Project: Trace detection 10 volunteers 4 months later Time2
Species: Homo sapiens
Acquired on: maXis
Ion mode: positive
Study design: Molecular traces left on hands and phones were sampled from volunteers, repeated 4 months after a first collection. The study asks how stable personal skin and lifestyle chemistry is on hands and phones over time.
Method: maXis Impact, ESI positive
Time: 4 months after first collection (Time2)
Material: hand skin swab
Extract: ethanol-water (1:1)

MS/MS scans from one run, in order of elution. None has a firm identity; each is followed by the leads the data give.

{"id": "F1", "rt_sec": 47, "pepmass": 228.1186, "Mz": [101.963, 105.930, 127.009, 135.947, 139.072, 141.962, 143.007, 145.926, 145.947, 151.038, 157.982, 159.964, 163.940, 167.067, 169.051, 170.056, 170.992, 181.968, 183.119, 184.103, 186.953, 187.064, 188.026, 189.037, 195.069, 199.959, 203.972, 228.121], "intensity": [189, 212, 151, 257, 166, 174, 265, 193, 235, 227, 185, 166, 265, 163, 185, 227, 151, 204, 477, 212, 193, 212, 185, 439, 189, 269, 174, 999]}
Ion formula probably C9H19NNaO4+. Another ion of the same compound would help confirm this. Some main peaks are unassigned, so the spectrum may be mixed.

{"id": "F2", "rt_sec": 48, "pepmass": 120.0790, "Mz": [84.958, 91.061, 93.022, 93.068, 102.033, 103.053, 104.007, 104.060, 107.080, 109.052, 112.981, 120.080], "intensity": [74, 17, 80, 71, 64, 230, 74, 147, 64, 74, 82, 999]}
Ion formula probably C8H10N+. May be an in-source fragment.

{"id": "F3", "rt_sec": 51, "pepmass": 166.0841, "Mz": [84.957, 103.052, 107.043, 119.085, 120.080, 121.082, 125.986, 128.986, 131.043, 137.019, 143.995, 148.081, 148.122, 149.053, 149.114, 153.028, 153.050, 154.061, 156.186, 158.067, 166.086], "intensity": [53, 51, 47, 55, 999, 133, 127, 38, 47, 51, 138, 36, 65, 49, 88, 68, 67, 73, 28, 25, 637], "label": ["", "", "", "", "C8H10N+ (CH2O2 lost)", "", "", "", "", "", "", "", "", "", "", "", "", "", "", "", "C9H12NO2+ (precursor)"]}
Ion formula probably C9H12NO2+. A better scan would help confirm this. (p = 0.60)

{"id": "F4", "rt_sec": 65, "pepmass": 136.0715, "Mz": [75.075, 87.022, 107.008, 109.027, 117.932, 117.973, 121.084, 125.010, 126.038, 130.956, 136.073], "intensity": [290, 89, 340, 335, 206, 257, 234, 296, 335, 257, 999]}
Ion formula probably C6H11NNaO+. Another ion of the same compound would help confirm this.

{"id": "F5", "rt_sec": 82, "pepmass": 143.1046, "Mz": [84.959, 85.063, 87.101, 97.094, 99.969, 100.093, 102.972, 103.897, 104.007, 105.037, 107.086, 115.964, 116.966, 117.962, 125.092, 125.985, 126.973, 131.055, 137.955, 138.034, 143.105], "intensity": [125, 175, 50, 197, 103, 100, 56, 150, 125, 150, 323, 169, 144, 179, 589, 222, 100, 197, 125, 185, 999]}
Ion formula C8H15O2+; adduct and structure open. A better scan would help confirm this.

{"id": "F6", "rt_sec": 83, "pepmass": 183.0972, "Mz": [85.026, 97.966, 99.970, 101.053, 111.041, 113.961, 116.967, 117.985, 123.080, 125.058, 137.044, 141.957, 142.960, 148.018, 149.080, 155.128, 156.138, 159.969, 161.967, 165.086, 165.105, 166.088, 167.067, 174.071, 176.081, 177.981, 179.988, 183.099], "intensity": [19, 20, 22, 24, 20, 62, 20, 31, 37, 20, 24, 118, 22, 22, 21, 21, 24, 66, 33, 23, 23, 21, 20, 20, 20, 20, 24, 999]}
Ion formula probably C6H11N6O+. This spectrum alone may not be enough to confirm it.

{"id": "F7", "rt_sec": 86, "pepmass": 205.0950, "Mz": [115.039, 115.064, 118.064, 130.064, 132.081, 133.086, 144.081, 146.058, 147.060, 150.994, 153.048, 159.091, 160.095, 160.980, 169.041, 170.058, 172.053, 173.065, 174.976, 186.102, 187.043, 187.965, 187.996, 188.016, 188.070, 189.072, 189.109, 205.098], "intensity": [22, 23, 53, 42, 40, 24, 47, 218, 64, 23, 27, 66, 25, 23, 22, 41, 30, 32, 25, 22, 23, 22, 22, 26, 999, 210, 32, 328], "label": ["", "", "C8H8N+ from *c1c[nH]c2ccccc12", "C9H8N+ indolylmethyl (quinolinium)", "C9H10N+ from *Cc1c[nH]c2ccccc12", "", "C10H10N+ (CH3NO2 lost)", "C9H8NO+ (C2H5NO lost)", "", "", "", "C10H11N2+ tryptophan immonium", "", "", "", "", "", "", "", "", "", "", "", "", "C11H10NO2+ (NH3 lost)", "", "", "C11H13N2O2+ (precursor)"]}
Likely Tryptophan, NC(Cc1c[nH]c2ccccc12)C(=O)O (C11H12N2O2, [M+H]+). (p = 0.82).
Chance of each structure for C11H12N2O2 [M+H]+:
Tryptophan, NC(Cc1c[nH]c2ccccc12)C(=O)O, p=0.82
none of these, p=0.18

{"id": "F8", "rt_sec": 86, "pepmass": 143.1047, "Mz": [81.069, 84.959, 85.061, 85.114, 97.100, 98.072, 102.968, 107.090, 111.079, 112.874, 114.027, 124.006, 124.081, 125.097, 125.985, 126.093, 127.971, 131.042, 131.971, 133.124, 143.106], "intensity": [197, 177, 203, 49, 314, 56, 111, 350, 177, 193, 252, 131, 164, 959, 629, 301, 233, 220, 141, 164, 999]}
Ion formula probably C8H15O2+. A better scan would help confirm this. Some main peaks are unassigned, so the spectrum may be mixed.
